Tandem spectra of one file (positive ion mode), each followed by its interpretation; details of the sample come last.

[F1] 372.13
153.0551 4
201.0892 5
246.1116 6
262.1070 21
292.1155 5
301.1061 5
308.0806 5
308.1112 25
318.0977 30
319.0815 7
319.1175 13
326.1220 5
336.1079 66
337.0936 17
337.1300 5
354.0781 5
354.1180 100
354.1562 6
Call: Formula: undetermined. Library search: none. Observed at 125 s.

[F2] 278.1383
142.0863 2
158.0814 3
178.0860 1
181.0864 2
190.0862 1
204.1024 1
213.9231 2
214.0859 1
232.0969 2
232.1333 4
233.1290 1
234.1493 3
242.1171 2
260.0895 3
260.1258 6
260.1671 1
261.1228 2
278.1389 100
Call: By mass alone: 158.0814 C7H12NO3+, 142.0863 C7H12NO2+. Formula: undetermined. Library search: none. Observed at 147 s.

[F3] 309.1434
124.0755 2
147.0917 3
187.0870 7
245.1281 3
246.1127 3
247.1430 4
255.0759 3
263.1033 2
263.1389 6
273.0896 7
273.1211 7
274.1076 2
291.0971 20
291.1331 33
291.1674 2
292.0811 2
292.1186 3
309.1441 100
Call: By mass alone: 147.0917 C9H11N2+, 124.0755 C7H10NO+. Formula: undetermined. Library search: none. Observed at 145 s.

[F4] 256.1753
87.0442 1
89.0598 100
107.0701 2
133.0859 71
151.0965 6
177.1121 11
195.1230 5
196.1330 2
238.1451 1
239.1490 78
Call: By mass alone: 151.0965 C6H15O4+. Formula: undetermined. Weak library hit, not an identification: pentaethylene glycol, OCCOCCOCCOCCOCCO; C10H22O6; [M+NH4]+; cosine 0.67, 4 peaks. Observed at 146 s.

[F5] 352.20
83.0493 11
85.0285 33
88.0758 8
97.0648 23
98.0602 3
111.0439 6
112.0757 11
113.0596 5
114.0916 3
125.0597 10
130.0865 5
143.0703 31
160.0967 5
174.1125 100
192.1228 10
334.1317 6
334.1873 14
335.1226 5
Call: By mass alone: 174.1125 C8H16NO3+, 143.0703 C7H11O3+, 130.0865 C6H12NO2+, 125.0597 C7H9O2+, 113.0596 C6H9O2+, 112.0757 C6H10NO+, 111.0439 C6H7O2+, 97.0648 C6H9O+, 88.0758 C4H10NO+, 85.0285 C4H5O2+, 83.0493 C5H7O+. Formula: undetermined. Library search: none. Observed at 140 s.

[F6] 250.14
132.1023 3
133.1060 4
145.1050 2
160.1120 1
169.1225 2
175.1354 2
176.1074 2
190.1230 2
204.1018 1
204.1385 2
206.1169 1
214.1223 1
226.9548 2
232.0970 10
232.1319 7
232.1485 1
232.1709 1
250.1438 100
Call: By mass alone: 169.1225 C10H17O2+, 132.1023 C6H14NO2+. Formula: undetermined. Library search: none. Observed at 135 s.

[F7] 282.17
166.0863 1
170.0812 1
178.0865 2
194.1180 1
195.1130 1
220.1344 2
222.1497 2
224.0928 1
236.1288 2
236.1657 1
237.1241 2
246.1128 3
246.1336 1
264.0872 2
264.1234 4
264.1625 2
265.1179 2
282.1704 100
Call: By mass alone: 170.0812 C8H12NO3+. Formula: undetermined. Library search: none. Observed at 126 s.

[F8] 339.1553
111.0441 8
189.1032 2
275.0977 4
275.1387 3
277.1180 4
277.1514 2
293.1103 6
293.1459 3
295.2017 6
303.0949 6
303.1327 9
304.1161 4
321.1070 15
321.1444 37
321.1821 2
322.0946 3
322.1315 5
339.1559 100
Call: By mass alone: 111.0441 C6H7O2+. Formula: undetermined. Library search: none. Observed at 136 s.

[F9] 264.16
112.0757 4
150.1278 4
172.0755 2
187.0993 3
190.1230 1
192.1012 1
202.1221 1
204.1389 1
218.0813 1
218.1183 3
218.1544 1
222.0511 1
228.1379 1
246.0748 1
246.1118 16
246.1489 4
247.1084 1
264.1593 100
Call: By mass alone: 150.1278 C10H16N+, 112.0757 C6H10NO+. Formula: undetermined. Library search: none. Observed at 141 s.

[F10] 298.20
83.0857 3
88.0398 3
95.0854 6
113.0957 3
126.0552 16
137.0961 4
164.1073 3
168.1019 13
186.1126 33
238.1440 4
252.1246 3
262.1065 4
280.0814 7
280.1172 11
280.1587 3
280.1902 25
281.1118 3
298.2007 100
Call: By mass alone: 164.1073 C10H14NO+, 137.0961 C9H13O+, 126.0552 C6H8NO2+, 95.0854 C7H11+, 88.0398 C3H6NO2+, 83.0857 C6H11+. Formula: undetermined. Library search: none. Observed at 130 s.

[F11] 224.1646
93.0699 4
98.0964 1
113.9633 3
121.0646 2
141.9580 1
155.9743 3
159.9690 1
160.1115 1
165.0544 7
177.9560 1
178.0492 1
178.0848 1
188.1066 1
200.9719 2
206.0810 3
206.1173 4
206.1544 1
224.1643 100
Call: By mass alone: 121.0646 C8H9O+, 98.0964 C6H12N+, 93.0699 C7H9+. Formula: undetermined. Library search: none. Observed at 128 s.

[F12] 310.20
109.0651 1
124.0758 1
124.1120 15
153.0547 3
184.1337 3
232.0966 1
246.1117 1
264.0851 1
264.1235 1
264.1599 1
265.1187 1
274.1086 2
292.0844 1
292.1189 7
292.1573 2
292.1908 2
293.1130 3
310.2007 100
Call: By mass alone: 153.0547 C8H9O3+, 124.1120 C8H14N+, 124.0758 C7H10NO+, 109.0651 C7H9O+. Formula: undetermined. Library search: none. Observed at 144 s.

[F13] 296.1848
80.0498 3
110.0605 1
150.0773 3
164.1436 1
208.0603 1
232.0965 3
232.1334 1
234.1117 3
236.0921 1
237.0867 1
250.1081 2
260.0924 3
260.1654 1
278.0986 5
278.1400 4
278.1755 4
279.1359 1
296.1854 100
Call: By mass alone: 164.1436 C11H18N+, 150.0773 C6H8N5+, 110.0605 C6H8NO+, 80.0498 C5H6N+. Formula: undetermined. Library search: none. Observed at 135 s.

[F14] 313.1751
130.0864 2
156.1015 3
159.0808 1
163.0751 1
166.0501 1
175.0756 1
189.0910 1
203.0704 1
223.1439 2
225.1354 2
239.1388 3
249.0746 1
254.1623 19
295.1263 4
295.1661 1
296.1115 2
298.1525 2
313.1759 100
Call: By mass alone: 130.0864 C6H12NO2+. Formula: undetermined. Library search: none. Observed at 143 s.

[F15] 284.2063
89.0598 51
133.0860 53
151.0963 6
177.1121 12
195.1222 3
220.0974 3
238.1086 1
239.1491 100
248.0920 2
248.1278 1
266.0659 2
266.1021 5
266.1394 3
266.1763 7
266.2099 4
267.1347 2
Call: Formula: undetermined. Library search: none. Observed at 146 s.

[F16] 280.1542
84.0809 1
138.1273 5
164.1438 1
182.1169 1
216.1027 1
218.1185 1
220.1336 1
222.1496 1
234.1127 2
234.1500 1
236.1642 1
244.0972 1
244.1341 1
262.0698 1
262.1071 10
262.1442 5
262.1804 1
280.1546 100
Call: By mass alone: 164.1438 C11H18N+, 138.1273 C9H16N+, 84.0809 C5H10N+. Formula: undetermined. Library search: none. Observed at 134 s.

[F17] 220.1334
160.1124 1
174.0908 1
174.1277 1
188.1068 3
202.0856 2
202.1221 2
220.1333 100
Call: By mass alone: 174.1277 C12H16N+, 160.1124 C11H14N+. Formula: undetermined. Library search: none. Observed at 147 s.

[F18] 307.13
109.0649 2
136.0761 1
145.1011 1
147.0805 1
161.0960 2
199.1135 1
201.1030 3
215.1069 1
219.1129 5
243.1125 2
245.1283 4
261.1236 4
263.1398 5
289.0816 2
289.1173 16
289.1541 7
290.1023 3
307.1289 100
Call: By mass alone: 145.1011 C11H13+, 136.0761 C8H10NO+, 109.0649 C7H9O+. Formula: undetermined. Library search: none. Observed at 136 s.

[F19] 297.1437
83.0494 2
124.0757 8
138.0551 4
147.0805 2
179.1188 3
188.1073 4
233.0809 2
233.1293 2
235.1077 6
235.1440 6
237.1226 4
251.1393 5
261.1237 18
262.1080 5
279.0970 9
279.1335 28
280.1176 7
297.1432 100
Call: By mass alone: 138.0551 C7H8NO2+, 124.0757 C7H10NO+, 83.0494 C5H7O+. Formula: undetermined. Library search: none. Observed at 142 s.

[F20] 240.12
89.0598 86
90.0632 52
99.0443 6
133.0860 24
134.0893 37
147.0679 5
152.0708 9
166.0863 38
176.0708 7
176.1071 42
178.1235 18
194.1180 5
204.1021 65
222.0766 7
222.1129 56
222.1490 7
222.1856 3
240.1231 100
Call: By mass alone: 133.0860 C6H13O3+, 99.0443 C5H7O2+, 89.0598 C4H9O2+. Commonly read as 133.0860 (polyethylene glycol unit), 89.0598 (polyethylene glycol unit), though other structures fit. Formula: undetermined. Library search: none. Observed at 148 s.

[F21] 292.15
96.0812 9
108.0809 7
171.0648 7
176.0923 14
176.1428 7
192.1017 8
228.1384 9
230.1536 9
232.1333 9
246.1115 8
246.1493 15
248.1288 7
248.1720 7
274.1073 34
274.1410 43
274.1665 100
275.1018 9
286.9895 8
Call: Reads as calcium adduct ion (CaC11H28N2O2S+). Confidence 0.55. Observed at 123 s.

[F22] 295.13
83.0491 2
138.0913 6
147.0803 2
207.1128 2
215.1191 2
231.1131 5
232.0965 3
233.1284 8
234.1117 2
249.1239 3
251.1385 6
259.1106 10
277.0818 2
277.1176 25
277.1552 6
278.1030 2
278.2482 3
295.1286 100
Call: By mass alone: 138.0913 C8H12NO+, 83.0491 C5H7O+. Formula: undetermined. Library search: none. Observed at 131 s.

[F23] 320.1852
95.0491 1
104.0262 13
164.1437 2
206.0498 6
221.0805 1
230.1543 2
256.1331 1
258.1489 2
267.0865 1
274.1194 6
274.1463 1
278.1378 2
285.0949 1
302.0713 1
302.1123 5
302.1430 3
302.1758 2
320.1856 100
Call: By mass alone: 164.1437 C11H18N+, 95.0491 C6H7O+. Formula: undetermined. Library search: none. Observed at 142 s.

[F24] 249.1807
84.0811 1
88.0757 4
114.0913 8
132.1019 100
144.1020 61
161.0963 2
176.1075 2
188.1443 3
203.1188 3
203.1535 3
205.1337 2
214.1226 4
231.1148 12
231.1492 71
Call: By mass alone: 144.1020 C7H14NO2+, 132.1019 C6H14NO2+, 114.0913 C6H12NO+. Formula: undetermined. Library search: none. Observed at 144 s.

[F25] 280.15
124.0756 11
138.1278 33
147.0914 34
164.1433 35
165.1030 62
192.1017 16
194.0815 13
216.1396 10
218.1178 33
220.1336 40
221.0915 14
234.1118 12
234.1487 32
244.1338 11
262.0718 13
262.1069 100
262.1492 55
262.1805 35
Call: By mass alone: 165.1030 C9H13N2O+, 164.1433 C11H18N+, 124.0756 C7H10NO+. Formula: undetermined. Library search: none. Observed at 127 s.

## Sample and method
Source given for the study: environmental samples
Mass spectrometer: Q Exactive
Study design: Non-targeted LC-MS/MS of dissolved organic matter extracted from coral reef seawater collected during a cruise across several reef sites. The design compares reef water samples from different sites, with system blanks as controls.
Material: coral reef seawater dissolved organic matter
Extract: PPL solid phase extraction
Setting: coral reef
Study: Coral Reef DOM - HRAMP
MassIVE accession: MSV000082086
